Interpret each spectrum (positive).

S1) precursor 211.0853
MAIN PEAKS, >15%: 211.087 [C13H11N2O+ (precursor)] | OTHER PEAKS, <15%: 197.066 196.063 184.095 183.092 [C12H11N2+] 169.072 168.068
Likely Pyocyanin, C[n+]1c2ccccc2nc2c([O-])cccc21 (C13H10N2O, [M+H]+). Likely class: Diazanaphthalenes. Elutes at 7.0 min.
Candidates for C13H10N2O [M+H]+, with the chance of each: Pyocyanin, C[n+]1c2ccccc2nc2c([O-])cccc21 (90%); not listed (10%)

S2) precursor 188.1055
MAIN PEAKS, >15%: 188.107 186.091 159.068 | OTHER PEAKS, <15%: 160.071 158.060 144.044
Ion C12H14NO+, likely [M+H]+ of C12H13NO; structure open. Elutes at 9.2 min.

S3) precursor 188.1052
MAIN PEAKS, >15%: 188.107 [C12H14NO+ (precursor)] 186.091 159.068 | OTHER PEAKS, <15%: 160.072 158.060 [C10H8NO+] 130.065 [C9H8N+]
Ion C12H14NO+, likely [M+H]+ of C12H13NO; structure open. Elutes at 9.3 min.
Candidates for C12H13NO [M+H]+, with the chance of each: 2-propylquinolin-4-ol, CCCc1cc(=O)c2ccccc2[nH]1 (22%); 3-propyl-1H-quinolin-4-one, CCCc1c[nH]c2ccccc2c1=O (8%); not listed (70%)

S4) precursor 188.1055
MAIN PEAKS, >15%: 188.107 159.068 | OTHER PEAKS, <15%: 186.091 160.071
Best ion formula, uncertain: C12H14NO+. This scan alone may not settle the call. Elutes at 9.3 min.
Candidates for C12H13NO [M+H]+, with the chance of each: 2-propylquinolin-4-ol, CCCc1cc(=O)c2ccccc2[nH]1 (16%); 3-propyl-1H-quinolin-4-one, CCCc1c[nH]c2ccccc2c1=O (6%); not listed (78%)

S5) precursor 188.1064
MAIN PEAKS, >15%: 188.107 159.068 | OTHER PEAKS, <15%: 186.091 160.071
Best ion formula, uncertain: C12H14NO+. This scan alone may not settle the call. Elutes at 9.3 min.
Candidates for C12H13NO [M+H]+, with the chance of each: 2-propylquinolin-4-ol, CCCc1cc(=O)c2ccccc2[nH]1 (16%); 3-propyl-1H-quinolin-4-one, CCCc1c[nH]c2ccccc2c1=O (6%); not listed (78%)

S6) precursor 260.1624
MAIN PEAKS, >15%: 260.164 [C16H22NO2+ (precursor)] 243.158 242.154 [C16H20NO+] 159.068 | OTHER PEAKS, <15%: 172.075 [C11H10NO+] 160.075 [C10H10NO+]
Best ion formula, uncertain: C16H22NO2+. Elutes at 11.1 min.
Candidates for C16H21NO2 [M+H]+, with the chance of each: 2-(7-hydroxyheptyl)-1H-quinolin-4-one, O=c1cc(CCCCCCCO)[nH]c2ccccc12 (22%); Norbutorphanol, Oc1ccc2c(c1)C13CCCCC1(O)C(C2)NCC3 (3%); not listed (75%)

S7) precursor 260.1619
MAIN PEAKS, >15%: 260.165 [C16H22NO2+ (precursor)] 243.157 242.154 [C16H20NO+] 159.068 | OTHER PEAKS, <15%: 172.076 [C11H10NO+] 160.075 [C10H10NO+]
Best ion formula, uncertain: C16H22NO2+. Elutes at 11.1 min.
Candidates for C16H21NO2 [M+H]+, with the chance of each: 2-(7-hydroxyheptyl)-1H-quinolin-4-one, O=c1cc(CCCCCCCO)[nH]c2ccccc12 (11%); Norbutorphanol, Oc1ccc2c(c1)C13CCCCC1(O)C(C2)NCC3 (4%); not listed (85%)

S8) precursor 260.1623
MAIN PEAKS, >15%: 260.164 [C16H22NO2+ (precursor)] 243.157 242.154 [C16H20NO+] 159.067 | OTHER PEAKS, <15%: 172.075 [C11H10NO+] 160.074 [C10H10NO+]
Best ion formula, uncertain: C16H22NO2+. Elutes at 11.2 min.
Candidates for C16H21NO2 [M+H]+, with the chance of each: 2-(7-hydroxyheptyl)-1H-quinolin-4-one, O=c1cc(CCCCCCCO)[nH]c2ccccc12 (12%); Norbutorphanol, Oc1ccc2c(c1)C13CCCCC1(O)C(C2)NCC3 (5%); not listed (83%)

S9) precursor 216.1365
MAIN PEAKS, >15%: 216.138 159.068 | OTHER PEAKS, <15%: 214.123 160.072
Tentatively Pseudane V, CCCCCc1cc(=O)c2ccccc2[nH]1 (C14H17NO, [M+H]+). Likely class: Quinolines and derivatives. Elutes at 11.4 min.
Candidates for C14H17NO [M+H]+, with the chance of each: Pseudane V, CCCCCc1cc(=O)c2ccccc2[nH]1 (53%); 2-isopentylquinoline-4-one, CC(C)CCc1cc(=O)c2ccccc2[nH]1 (10%); not listed (37%)

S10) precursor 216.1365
MAIN PEAKS, >15%: 216.138 [C14H18NO+ (precursor)] 159.067 | OTHER PEAKS, <15%: 173.084 172.076 [C11H10NO+] 160.071
Tentatively Pseudane V, CCCCCc1cc(=O)c2ccccc2[nH]1 (C14H17NO, [M+H]+). Likely class: Quinolines and derivatives. Elutes at 11.4 min.
Candidates for C14H17NO [M+H]+, with the chance of each: Pseudane V, CCCCCc1cc(=O)c2ccccc2[nH]1 (55%); 2-isopentylquinoline-4-one, CC(C)CCc1cc(=O)c2ccccc2[nH]1 (10%); not listed (35%)

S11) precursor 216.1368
MAIN PEAKS, >15%: 216.138 [C14H18NO+ (precursor)] 159.068 | OTHER PEAKS, <15%: 173.083 172.076 [C11H10NO+] 160.072
Tentatively Pseudane V, CCCCCc1cc(=O)c2ccccc2[nH]1 (C14H17NO, [M+H]+). Likely class: Quinolines and derivatives. Elutes at 11.4 min.
Candidates for C14H17NO [M+H]+, with the chance of each: Pseudane V, CCCCCc1cc(=O)c2ccccc2[nH]1 (55%); 2-isopentylquinoline-4-one, CC(C)CCc1cc(=O)c2ccccc2[nH]1 (10%); not listed (35%)

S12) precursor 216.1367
MAIN PEAKS, >15%: 216.139 [C14H18NO+ (precursor)] 159.068 | OTHER PEAKS, <15%: 173.083 172.076 [C11H10NO+] 160.072
Tentatively Pseudane V, CCCCCc1cc(=O)c2ccccc2[nH]1 (C14H17NO, [M+H]+). Elutes at 11.4 min.
Candidates for C14H17NO [M+H]+, with the chance of each: Pseudane V, CCCCCc1cc(=O)c2ccccc2[nH]1 (55%); 2-isopentylquinoline-4-one, CC(C)CCc1cc(=O)c2ccccc2[nH]1 (10%); not listed (35%)

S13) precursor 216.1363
MAIN PEAKS, >15%: 216.138 [C14H18NO+ (precursor)] 159.068 | OTHER PEAKS, <15%: 173.082 172.075 [C11H10NO+] 160.071
Tentatively Pseudane V, CCCCCc1cc(=O)c2ccccc2[nH]1 (C14H17NO, [M+H]+). Likely class: Quinolines and derivatives. Elutes at 11.4 min.
Candidates for C14H17NO [M+H]+, with the chance of each: Pseudane V, CCCCCc1cc(=O)c2ccccc2[nH]1 (55%); 2-isopentylquinoline-4-one, CC(C)CCc1cc(=O)c2ccccc2[nH]1 (10%); not listed (35%)

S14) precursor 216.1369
MAIN PEAKS, >15%: 216.138 [C14H18NO+ (precursor)] 159.068 | OTHER PEAKS, <15%: 173.083 172.075 [C11H10NO+] 160.072
Tentatively Pseudane V, CCCCCc1cc(=O)c2ccccc2[nH]1 (C14H17NO, [M+H]+). Elutes at 11.4 min.
Candidates for C14H17NO [M+H]+, with the chance of each: Pseudane V, CCCCCc1cc(=O)c2ccccc2[nH]1 (55%); 2-isopentylquinoline-4-one, CC(C)CCc1cc(=O)c2ccccc2[nH]1 (10%); not listed (35%)

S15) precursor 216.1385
MAIN PEAKS, >15%: 216.139 [C14H18NO+ (precursor)] 159.068 | OTHER PEAKS, <15%: 173.083 172.075 [C11H10NO+] 160.072
Tentatively Pseudane V, CCCCCc1cc(=O)c2ccccc2[nH]1 (C14H17NO, [M+H]+). Likely class: Quinolines and derivatives. Elutes at 11.4 min.
Candidates for C14H17NO [M+H]+, with the chance of each: Pseudane V, CCCCCc1cc(=O)c2ccccc2[nH]1 (55%); 2-isopentylquinoline-4-one, CC(C)CCc1cc(=O)c2ccccc2[nH]1 (10%); not listed (35%)

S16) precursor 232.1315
MAIN PEAKS, >15%: 232.133 [C14H18NO2+ (precursor)] 162.055 [C9H8NO2+] 159.068 | OTHER PEAKS, <15%: 186.091 [C12H12NO+] 175.062 173.082 172.075 [C11H10NO+] 163.058 160.071 144.044 [C9H6NO+]
Tentatively 1-hydroxy-2-pentylquinolin-4-one, CCCCCc1cc(=O)c2ccccc2n1O (C14H17NO2, [M+H]+). Elutes at 11.6 min.
Candidates for C14H17NO2 [M+H]+, with the chance of each: 1-hydroxy-2-pentylquinolin-4-one, CCCCCc1cc(=O)c2ccccc2n1O (58%); not listed (42%)

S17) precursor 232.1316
MAIN PEAKS, >15%: 232.134 [C14H18NO2+ (precursor)] 162.055 [C9H8NO2+] 159.068 | OTHER PEAKS, <15%: 187.094 186.091 [C12H12NO+] 175.063 173.083 172.076 [C11H10NO+] 163.058 160.071 158.060 144.044 [C9H6NO+] 120.044
Tentatively 1-hydroxy-2-pentylquinolin-4-one, CCCCCc1cc(=O)c2ccccc2n1O (C14H17NO2, [M+H]+). Likely class: Quinolines and derivatives. Elutes at 11.6 min.
Candidates for C14H17NO2 [M+H]+, with the chance of each: 1-hydroxy-2-pentylquinolin-4-one, CCCCCc1cc(=O)c2ccccc2n1O (59%); not listed (41%)

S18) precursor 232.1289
MAIN PEAKS, >15%: 186.091 [C12H12NO+] 172.076 [C11H10NO+] 162.055 [C9H8NO2+] 159.068 | OTHER PEAKS, <15%: 175.063 173.082 163.058 160.071 144.044 [C9H6NO+] 120.044 [C7H6NO+]
Tentatively 1-hydroxy-2-pentylquinolin-4-one, CCCCCc1cc(=O)c2ccccc2n1O (C14H17NO2, [M+H]+). Likely class: Quinolines and derivatives. Elutes at 11.7 min.
Candidates for C14H17NO2 [M+H]+, with the chance of each: 1-hydroxy-2-pentylquinolin-4-one, CCCCCc1cc(=O)c2ccccc2n1O (58%); not listed (42%)

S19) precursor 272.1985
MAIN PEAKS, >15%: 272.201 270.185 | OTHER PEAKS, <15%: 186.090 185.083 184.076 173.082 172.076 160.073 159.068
Tentatively 2-Nonylquinolin-4(1h)-One, CCCCCCCCCc1cc(=O)c2ccccc2[nH]1 (C18H25NO, [M+H]+). Elutes at 15.3 min.

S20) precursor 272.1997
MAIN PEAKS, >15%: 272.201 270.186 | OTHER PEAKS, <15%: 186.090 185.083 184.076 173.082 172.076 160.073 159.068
Tentatively 2-Nonylquinolin-4(1h)-One, CCCCCCCCCc1cc(=O)c2ccccc2[nH]1 (C18H25NO, [M+H]+). Elutes at 15.3 min.

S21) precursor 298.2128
MAIN PEAKS, >15%: 298.216 [C20H28NO+ (precursor)] | OTHER PEAKS, <15%: 296.201 172.075 [C11H10NO+] 159.067
Ion C20H28NO+, likely [M+H]+ of C20H27NO; structure open. This scan alone may not settle the call. Elutes at 15.9 min.
Candidates for C20H27NO [M+H]+, with the chance of each: 2-undec-3-enyl-1H-quinolin-4-one, CCCCCCCC=CCCc1cc(=O)c2ccccc2[nH]1 (23%); 3-ethyl-2-non-1-enyl-1H-quinolin-4-one, CCCCCCCC=Cc1[nH]c2ccccc2c(=O)c1CC (5%); 4-heptyl-2,3,4,10-tetrahydro-1H-acridin-9-one, CCCCCCCC1CCCc2c1[nH]c1ccccc1c2=O (3%); not listed (69%)

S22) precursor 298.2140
MAIN PEAKS, >15%: 298.217 [C20H28NO+ (precursor)] | OTHER PEAKS, <15%: 296.201 200.107 [C13H14NO+] 186.091 [C12H12NO+] 173.082 172.076 [C11H10NO+] 160.074 159.068
[M+H]+ of C20H27NO; a weak lead is CCCCCCCCC=CCc1cc(=O)c2ccccc2[nH]1 or something close to it. Elutes at 15.9 min.
Candidates for C20H27NO [M+H]+, with the chance of each: CCCCCCCCC=CCc1cc(=O)c2ccccc2[nH]1 (52%); 2-[(E)-dec-1-enyl]-1-methylquinolin-4-one, CCCCCCCCC=Cc1cc(=O)c2ccccc2n1C (6%); 2-octyl-1-prop-1-enylquinolin-4-one, CC=Cn1c(CCCCCCCC)cc(=O)c2ccccc21 (4%); not listed (38%)

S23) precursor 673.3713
MAIN PEAKS, >15%: 673.378 [C32H58NaO13+ (precursor)] 527.320 [C26H48NaO9+] 503.246 381.261 315.105 | OTHER PEAKS, <15%: 528.322 504.250 382.265 357.188 333.116 316.109 211.131 169.047 [C6H10NaO4+]
[M+Na]+ of C32H58O13; a weak lead is Rha-Rha-C10-C10, CCCCCCCC(CC(=O)O)OC(=O)CC(CCCCCCC)OC1OC(C)C(O)C(O)C1OC1OC(C)C(O)C(O)C1O or something close to it. Likely class: Fatty Acyls. Elutes at 16.2 min.
Candidates for C32H58O13 [M+Na]+, with the chance of each: Rha-Rha-C10-C10, CCCCCCCC(CC(=O)O)OC(=O)CC(CCCCCCC)OC1OC(C)C(O)C(O)C1OC1OC(C)C(O)C(O)C1O (67%); CCCCCCCC(CC(=O)O)OC(=O)CC(CCCCCCC)OC1OC(C)C(O)C(OC2OC(C)C(O)C(O)C2O)C1O (6%); CCCCCCCC(CC(=O)O)OC(=O)CC(CCCCCCC)OC1(OC2OC(C)C(O)C(O)C2O)COC(C)C(O)C1O (5%); CCCCCC(C)C(CC(=O)O)OC(=O)CC(OC1OC(C)C(O)C(O)C1OC1OC(C)C(O)C(O)C1O)C(C)CCCCC (4%); not listed (18%)

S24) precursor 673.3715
MAIN PEAKS, >15%: 673.376 [C32H58NaO13+ (precursor)] 527.318 [C26H48NaO9+] 503.245 381.261 315.105 | OTHER PEAKS, <15%: 529.324 528.321 504.248 382.263 357.187 333.114 316.108 211.130 [C10H20NaO3+] 169.046
[M+Na]+ of C32H58O13; a weak lead is Rha-Rha-C10-C10, CCCCCCCC(CC(=O)O)OC(=O)CC(CCCCCCC)OC1OC(C)C(O)C(O)C1OC1OC(C)C(O)C(O)C1O or something close to it. Likely class: Fatty Acyls. Elutes at 16.2 min.
Candidates for C32H58O13 [M+Na]+, with the chance of each: Rha-Rha-C10-C10, CCCCCCCC(CC(=O)O)OC(=O)CC(CCCCCCC)OC1OC(C)C(O)C(O)C1OC1OC(C)C(O)C(O)C1O (67%); CCCCCCCC(CC(=O)O)OC(=O)CC(CCCCCCC)OC1OC(C)C(O)C(OC2OC(C)C(O)C(O)C2O)C1O (6%); CCCCCCCC(CC(=O)O)OC(=O)CC(CCCCCCC)OC1(OC2OC(C)C(O)C(O)C2O)COC(C)C(O)C1O (5%); CCCCCC(C)C(CC(=O)O)OC(=O)CC(OC1OC(C)C(O)C(O)C1OC1OC(C)C(O)C(O)C1O)C(C)CCCCC (4%); not listed (18%)

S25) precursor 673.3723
MAIN PEAKS, >15%: 673.377 [C32H58NaO13+ (precursor)] 527.319 [C26H48NaO9+] 503.247 381.262 315.105 | OTHER PEAKS, <15%: 528.322 504.250 383.266 382.265 357.188 333.115 316.109 211.131 169.047
[M+Na]+ of C32H58O13; a weak lead is Rha-Rha-C10-C10, CCCCCCCC(CC(=O)O)OC(=O)CC(CCCCCCC)OC1OC(C)C(O)C(O)C1OC1OC(C)C(O)C(O)C1O or something close to it. Likely class: Fatty Acyls. Elutes at 16.3 min.
Candidates for C32H58O13 [M+Na]+, with the chance of each: Rha-Rha-C10-C10, CCCCCCCC(CC(=O)O)OC(=O)CC(CCCCCCC)OC1OC(C)C(O)C(O)C1OC1OC(C)C(O)C(O)C1O (67%); CCCCCCCC(CC(=O)O)OC(=O)CC(CCCCCCC)OC1OC(C)C(O)C(OC2OC(C)C(O)C(O)C2O)C1O (6%); CCCCCCCC(CC(=O)O)OC(=O)CC(CCCCCCC)OC1(OC2OC(C)C(O)C(O)C2O)COC(C)C(O)C1O (5%); CCCCCC(C)C(CC(=O)O)OC(=O)CC(OC1OC(C)C(O)C(O)C1OC1OC(C)C(O)C(O)C1O)C(C)CCCCC (4%); not listed (18%)

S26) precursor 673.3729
MAIN PEAKS, >15%: 673.377 [C32H58NaO13+ (precursor)] 527.319 [C26H48NaO9+] 503.245 381.261 315.105 | OTHER PEAKS, <15%: 528.321 504.249 383.267 382.264 357.187 333.116 316.109 211.130 [C10H20NaO3+] 169.047
[M+Na]+ of C32H58O13; a weak lead is Rha-Rha-C10-C10, CCCCCCCC(CC(=O)O)OC(=O)CC(CCCCCCC)OC1OC(C)C(O)C(O)C1OC1OC(C)C(O)C(O)C1O or something close to it. Elutes at 16.3 min.
Candidates for C32H58O13 [M+Na]+, with the chance of each: Rha-Rha-C10-C10, CCCCCCCC(CC(=O)O)OC(=O)CC(CCCCCCC)OC1OC(C)C(O)C(O)C1OC1OC(C)C(O)C(O)C1O (67%); CCCCCCCC(CC(=O)O)OC(=O)CC(CCCCCCC)OC1OC(C)C(O)C(OC2OC(C)C(O)C(O)C2O)C1O (6%); CCCCCCCC(CC(=O)O)OC(=O)CC(CCCCCCC)OC1(OC2OC(C)C(O)C(O)C2O)COC(C)C(O)C1O (5%); CCCCCC(C)C(CC(=O)O)OC(=O)CC(OC1OC(C)C(O)C(O)C1OC1OC(C)C(O)C(O)C1O)C(C)CCCCC (4%); not listed (18%)

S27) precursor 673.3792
MAIN PEAKS, >15%: 673.376 [C32H58NaO13+ (precursor)] 527.318 [C26H48NaO9+] 503.246 381.261 315.105 | OTHER PEAKS, <15%: 528.321 504.248 383.266 382.264 357.187 333.116 316.108 211.130 [C10H20NaO3+] 169.047
[M+Na]+ of C32H58O13; a weak lead is Rha-Rha-C10-C10, CCCCCCCC(CC(=O)O)OC(=O)CC(CCCCCCC)OC1OC(C)C(O)C(O)C1OC1OC(C)C(O)C(O)C1O or something close to it. Likely class: Fatty Acyls. Elutes at 16.3 min.
Candidates for C32H58O13 [M+Na]+, with the chance of each: Rha-Rha-C10-C10, CCCCCCCC(CC(=O)O)OC(=O)CC(CCCCCCC)OC1OC(C)C(O)C(O)C1OC1OC(C)C(O)C(O)C1O (67%); CCCCCCCC(CC(=O)O)OC(=O)CC(CCCCCCC)OC1OC(C)C(O)C(OC2OC(C)C(O)C(O)C2O)C1O (6%); CCCCCCCC(CC(=O)O)OC(=O)CC(CCCCCCC)OC1(OC2OC(C)C(O)C(O)C2O)COC(C)C(O)C1O (5%); CCCCCC(C)C(CC(=O)O)OC(=O)CC(OC1OC(C)C(O)C(O)C1OC1OC(C)C(O)C(O)C1O)C(C)CCCCC (4%); not listed (18%)

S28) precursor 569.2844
MAIN PEAKS, >15%: 135.080 [C9H11O+] | OTHER PEAKS, <15%: 325.179 [C21H25O3+] 286.152 285.149 [C18H21O3+] 173.096 [C12H13O+] 136.084 133.065 [C9H9O+] 107.049 [C7H7O+]
[M+H]+ of C36H40O6; a weak lead is CC(C)(c1ccc(O)cc1)c1ccc(OCC(O)COc2ccc(C(C)(C)c3ccc(OCC4CO4)cc3)cc2)cc1 or something close to it. Likely class: Benzene and substituted derivatives. Elutes at 16.9 min.
Candidates for C36H40O6 [M+H]+, with the chance of each: CC1(C)c2ccc(cc2)OCC(O)COc2ccc(cc2)C(C)(C)c2ccc(cc2)OCC(O)COc2ccc1cc2 (30%); CC(C)(c1ccc(O)cc1)c1ccc(OCC(O)COc2ccc(C(C)(C)c3ccc(OCC4CO4)cc3)cc2)cc1 (25%); not listed (45%)

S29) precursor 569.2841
MAIN PEAKS, >15%: 285.149 [C18H21O3+] 135.080 [C9H11O+] | OTHER PEAKS, <15%: 325.180 [C21H25O3+] 191.106 173.096 [C12H13O+] 136.083 133.065 [C9H9O+] 107.049 [C7H7O+]
[M+H]+ of C36H40O6; a weak lead is CC(C)(c1ccc(O)cc1)c1ccc(OCC(O)COc2ccc(C(C)(C)c3ccc(OCC4CO4)cc3)cc2)cc1 or something close to it. Elutes at 16.9 min.
Candidates for C36H40O6 [M+H]+, with the chance of each: CC1(C)c2ccc(cc2)OCC(O)COc2ccc(cc2)C(C)(C)c2ccc(cc2)OCC(O)COc2ccc1cc2 (30%); CC(C)(c1ccc(O)cc1)c1ccc(OCC(O)COc2ccc(C(C)(C)c3ccc(OCC4CO4)cc3)cc2)cc1 (25%); not listed (45%)

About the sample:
Source: Pseudomonas aeruginosa
Instrument: maXis
Study design: Pooled metabolite extracts of Pseudomonas aeruginosa PA14 were analysed by MS/MS, probably to build a spectral library. No comparison between conditions is designed.
Strain: PA14
Method: positive mode MS/MS, maXis
Study: Pseudomonas aeruginosa pooled metabolite extracts
